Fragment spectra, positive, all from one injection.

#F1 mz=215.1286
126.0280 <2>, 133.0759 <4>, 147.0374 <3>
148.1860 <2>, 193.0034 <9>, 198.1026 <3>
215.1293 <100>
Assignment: Best ion formula, uncertain: C12H15N4+. Observed at 708 s.

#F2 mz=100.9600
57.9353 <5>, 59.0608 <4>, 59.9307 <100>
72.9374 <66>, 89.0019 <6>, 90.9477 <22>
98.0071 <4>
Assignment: Likely inorganic or metal-containing ion. Confidence 0.80. Observed at 718 s.

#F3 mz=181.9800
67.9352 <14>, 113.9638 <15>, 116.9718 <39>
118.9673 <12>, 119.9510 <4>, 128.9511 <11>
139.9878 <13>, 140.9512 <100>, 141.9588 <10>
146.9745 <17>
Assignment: Likely inorganic or metal-containing ion. Confidence 0.80. Observed at 729 s.

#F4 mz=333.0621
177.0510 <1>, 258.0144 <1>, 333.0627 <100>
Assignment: The ion is C12H14N4NaO4S+. Another ion of the same compound would help confirm this. Observed at 219 s.

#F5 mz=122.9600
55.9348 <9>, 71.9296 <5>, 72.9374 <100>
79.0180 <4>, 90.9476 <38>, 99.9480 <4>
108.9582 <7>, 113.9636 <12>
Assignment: Likely inorganic or metal-containing ion. Confidence 0.80. Observed at 724 s.

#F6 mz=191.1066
79.0544 <9> = C6H7+, 81.0698 <13> = C6H9+, 91.0542 <10> = C7H7+
93.0700 <9> = C7H9+, 121.1014 <11> = C9H13+, 131.0860 <13> = C10H11+
145.1013 <37> = C11H13+, 163.1118 <71> = C11H15O+, 173.0964 <27> = C12H13O+
191.1065 <100> = C12H15O2+ precursor
Assignment: [M+H]+ of C12H14O2; best candidate, uncertain: Ligustilide, CCCC=C1OC(=O)C2=C1CCC=C2. Confidence 0.61. Observed at 211 s.
Chance of each structure for C12H14O2 [M+H]+: Ligustilide, CCCC=C1OC(=O)C2=C1CCC=C2 (0.61); not listed (0.39)

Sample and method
Source: Mus musculus
Acquired on: Q Exactive
Setting: chronic disruption of rhythms
Strain: C57BL/6N
Material: feces
Social defeat: SD
Latitude and longitude as deposited: 40.10 N, 107.25 W
Method: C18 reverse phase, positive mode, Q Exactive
Time: day 62
Treatment: vehicle (borate-buffered saline)
Data set: ONR Primary - Stool
